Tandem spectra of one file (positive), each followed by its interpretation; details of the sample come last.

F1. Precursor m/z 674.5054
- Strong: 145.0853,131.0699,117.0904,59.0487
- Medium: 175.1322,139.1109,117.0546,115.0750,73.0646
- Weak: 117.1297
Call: [M+NH4]+ of C33H68O12, probably PPG (11), CC(O)COC(C)COC(C)COC(C)COC(C)COC(C)COC(C)COC(C)COC(C)COC(C)COC(C)CO. It comes off at 8.6 min.
Structure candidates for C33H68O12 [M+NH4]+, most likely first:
  PPG (11), CC(O)COC(C)COC(C)COC(C)COC(C)COC(C)COC(C)COC(C)COC(C)COC(C)COC(C)CO 79%
  not listed 21%
Annotated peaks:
  59.0487: C3H7O+
  73.0646: C4H9O+
  115.0750: C6H11O2+
  117.0546: C5H9O3+
  117.0904: C6H13O2+
  131.0699: C6H11O3+
  139.1109: C9H15O+
  145.0853: C7H13O3+
  175.1322: C9H19O3+

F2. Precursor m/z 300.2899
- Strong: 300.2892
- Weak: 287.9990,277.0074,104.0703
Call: C18H38NO2+; most likely C18H37NO2 as [M+H]+. No structure assigned. It comes off at 8.9 min.
Structure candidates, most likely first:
  carboxymethyl-dimethyl-tetradecylazanium, CCCCCCCCCCCCCC[N+](C)(C)CC(=O)O as [M]+ 7%
  tetradecyl 4-aminobutanoate, CCCCCCCCCCCCCCOC(=O)CCCN as [M+H]+ 3%
  not listed 90%
Annotated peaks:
  104.0703: C4H10NO2+
  300.2892: precursor

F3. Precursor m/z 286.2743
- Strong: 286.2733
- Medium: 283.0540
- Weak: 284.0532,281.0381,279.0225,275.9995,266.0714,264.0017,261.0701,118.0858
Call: Best ion formula, uncertain: C17H36NO2+. It comes off at 8.7 min.

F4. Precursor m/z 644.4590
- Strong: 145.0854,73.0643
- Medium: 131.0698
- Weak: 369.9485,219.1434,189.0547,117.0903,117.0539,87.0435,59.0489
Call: C31H66NO12+; most likely C31H62O12 as [M+NH4]+. No structure assigned. It comes off at 9.1 min.
Annotated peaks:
  73.0643: C4H9O+
  87.0435: C4H7O2+
  131.0698: C6H11O3+
  145.0854: C7H13O3+

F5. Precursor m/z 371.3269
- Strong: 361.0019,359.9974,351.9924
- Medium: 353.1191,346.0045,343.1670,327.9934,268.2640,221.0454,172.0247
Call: The ion is C21H43N2O3+. A better scan would help confirm this. It comes off at 8.6 min.

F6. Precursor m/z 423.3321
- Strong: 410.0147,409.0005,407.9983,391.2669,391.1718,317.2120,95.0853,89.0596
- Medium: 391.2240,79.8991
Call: The ion is C22H47O7+. A better scan would help confirm this. It comes off at 9.2 min.

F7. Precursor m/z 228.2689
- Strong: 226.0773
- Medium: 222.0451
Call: The ion is C15H34N+. A better scan would help confirm this. It comes off at 8.9 min.

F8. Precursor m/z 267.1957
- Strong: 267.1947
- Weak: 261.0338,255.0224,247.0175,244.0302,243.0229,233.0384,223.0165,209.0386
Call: The ion is C16H27O3+. A better scan would help confirm this. It comes off at 9.2 min.

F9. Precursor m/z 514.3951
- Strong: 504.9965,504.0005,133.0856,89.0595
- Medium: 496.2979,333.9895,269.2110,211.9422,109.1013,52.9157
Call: The ion is C25H56NO9+. A better scan would help confirm this. It comes off at 9.1 min.

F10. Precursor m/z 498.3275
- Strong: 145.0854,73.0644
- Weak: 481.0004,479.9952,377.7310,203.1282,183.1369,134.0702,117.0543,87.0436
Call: C23H48NO10+; most likely C23H44O10 as [M+NH4]+. No structure assigned. It comes off at 8.8 min.
Annotated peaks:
  73.0644: C4H9O+
  145.0854: C7H13O3+
  183.1369: C11H19O2+

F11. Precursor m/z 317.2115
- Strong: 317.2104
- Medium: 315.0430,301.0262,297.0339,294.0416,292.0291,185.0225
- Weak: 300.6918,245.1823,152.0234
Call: The ion is C20H29O3+. A better scan would help confirm this. It comes off at 9.0 min.

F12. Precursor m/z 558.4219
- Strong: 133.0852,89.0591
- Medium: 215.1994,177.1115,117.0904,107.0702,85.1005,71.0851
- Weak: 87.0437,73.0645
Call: [M+NH4]+ of C27H56O10; best candidate, uncertain: CCCCCCCCCOCCOCCOCCOCCOCCOCCOCCOCCOCCO. It comes off at 9.0 min.
Structure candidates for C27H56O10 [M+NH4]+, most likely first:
  CCCCCCCCCOCCOCCOCCOCCOCCOCCOCCOCCOCCO 55%
  not listed 45%
Annotated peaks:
  71.0851: C5H11+
  73.0645: C4H9O+
  85.1005: C6H13+
  87.0437: C4H7O2+
  89.0591: C4H9O2+
  107.0702: C4H11O3+
  117.0904: C6H13O2+
  133.0852: C6H13O3+
  177.1115: C8H17O4+
  215.1994: C13H27O2+

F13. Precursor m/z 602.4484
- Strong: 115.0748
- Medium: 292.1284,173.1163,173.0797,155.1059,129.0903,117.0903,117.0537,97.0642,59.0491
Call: Best ion formula, uncertain: C29H64NO11+. A better scan would help confirm this. It comes off at 9.0 min.
Annotated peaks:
  59.0491: C3H7O+
  97.0642: C6H9O+
  115.0748: C6H11O2+
  117.0537: C5H9O3+
  117.0903: C6H13O2+
  129.0903: C7H13O2+
  155.1059: C9H15O2+
  173.0797: C8H13O4+
  173.1163: C9H17O3+

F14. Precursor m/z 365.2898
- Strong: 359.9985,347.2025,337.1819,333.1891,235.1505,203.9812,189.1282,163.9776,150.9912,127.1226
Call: Best ion formula, uncertain: C19H41O6+. A better scan would help confirm this. It comes off at 8.8 min.

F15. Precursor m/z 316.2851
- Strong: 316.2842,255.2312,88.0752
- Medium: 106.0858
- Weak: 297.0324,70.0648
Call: Likely N,N-bis(2-hydroxyethyl)tetradecanamide, CCCCCCCCCCCCCC(=O)N(CCO)CCO or a close isomer (C18H37NO3, [M+H]+). It comes off at 8.9 min.
Structure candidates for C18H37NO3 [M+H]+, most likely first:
  N,N-bis(2-hydroxyethyl)tetradecanamide, CCCCCCCCCCCCCC(=O)N(CCO)CCO 72%
  not listed 28%
Annotated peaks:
  70.0648: C4H8N+
  88.0752: C4H10NO+
  106.0858: C4H12NO2+
  255.2312: C16H31O2+ (loss of C2H7NO)
  316.2842: precursor

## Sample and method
Source given for the study: environmental samples
Mass spectrometer: LTQ Orbitrap Elite
Material: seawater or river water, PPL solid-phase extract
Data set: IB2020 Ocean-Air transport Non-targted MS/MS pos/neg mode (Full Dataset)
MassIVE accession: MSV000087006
